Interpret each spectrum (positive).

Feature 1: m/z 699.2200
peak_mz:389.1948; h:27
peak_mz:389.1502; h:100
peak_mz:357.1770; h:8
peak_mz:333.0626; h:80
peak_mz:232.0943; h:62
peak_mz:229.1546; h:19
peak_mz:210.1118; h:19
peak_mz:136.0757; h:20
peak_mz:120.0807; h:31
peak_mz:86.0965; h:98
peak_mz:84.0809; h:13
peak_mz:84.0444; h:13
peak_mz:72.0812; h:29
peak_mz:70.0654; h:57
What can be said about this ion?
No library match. Tentative formulas, best first: C25H39N4O19+ (100% of fragment height). Fragments with one fitting formula: 136.0757 C8H10NO+, 120.0807 C8H10N+, 86.0965 C5H12N+, 84.0809 C5H10N+, 84.0444 C4H6NO+, 72.0812 C4H10N+, 70.0654 C4H8N+. Commonly read as 136.0757 (tyrosine immonium), 120.0807 (phenylalanine immonium), 86.0965 (leucine or isoleucine immonium), though other structures fit. Elutes at 2.6 min.

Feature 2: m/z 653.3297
peak_mz:470.2374; h:8
peak_mz:229.1547; h:9; label:C11H21N2O3+
peak_mz:167.0814; h:11; label:C8H11N2O2+
peak_mz:159.0914; h:14; label:C10H11N2+
peak_mz:136.0755; h:21; label:C8H10NO+
peak_mz:129.1021; h:16; label:C6H13N2O+
peak_mz:120.0809; h:39; label:C8H10N+
peak_mz:116.0705; h:8; label:C5H10NO2+
peak_mz:110.0712; h:11; label:C5H8N3+
peak_mz:86.0964; h:90; label:C5H12N+
peak_mz:84.0808; h:16; label:C5H10N+
peak_mz:84.0445; h:10; label:C4H6NO+
peak_mz:72.0810; h:49; label:C4H10N+
peak_mz:70.0654; h:100; label:C4H8N+
Identity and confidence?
Ion C33H45N6O8+, likely [M+H]+ of C33H44N6O8; structure open. A better scan would help confirm this. Elutes at 2.4 min.
Possible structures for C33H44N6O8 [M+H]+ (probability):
  CC(C)C(NC(=O)C(CO)NC(=O)C1CCCN1C(=O)CNC(=O)C(N)Cc1ccccc1)C(=O)NC(Cc1ccccc1)C(=O)O (in silico): 0.16
  other: 0.84

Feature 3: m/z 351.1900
peak_mz:291.1696; h:18; label:C16H23N2O3+ (loss of C2H4O2)
peak_mz:273.1591; h:23; label:C16H21N2O2+ (loss of C2H6O3)
peak_mz:196.0967; h:24; label:C10H14NO3+
peak_mz:180.1019; h:29; label:C10H14NO2+
peak_mz:166.0862; h:100; label:C9H12NO2+
peak_mz:164.0706; h:37; label:C9H10NO2+
peak_mz:148.0756; h:43; label:C9H10NO+
peak_mz:136.0756; h:13; label:C8H10NO+
peak_mz:123.0804; h:23; label:C8H11O+
peak_mz:105.0699; h:13; label:C8H9+
peak_mz:99.0804; h:27; label:C6H11O+
peak_mz:95.0855; h:19; label:C7H11+
peak_mz:93.0699; h:17; label:C7H9+
peak_mz:81.0701; h:17; label:C6H9+
Annotation?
Ion C18H27N2O5+, likely [M+H]+ of C18H26N2O5; structure open. A better scan would help confirm this. Elutes at 2.6 min.
Possible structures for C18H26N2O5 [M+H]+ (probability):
  CCC(C)C(NC(=O)C(C)O)C(=O)NC(Cc1ccccc1)C(=O)O (in silico): 0.11
  other: 0.89

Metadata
Source given for the study: environmental samples
Mass spectrometer: Q Exactive
Preparation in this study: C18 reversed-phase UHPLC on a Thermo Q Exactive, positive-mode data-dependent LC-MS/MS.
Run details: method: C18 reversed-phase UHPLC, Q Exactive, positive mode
Dataset: EMP 500 Metabolomics
Tags: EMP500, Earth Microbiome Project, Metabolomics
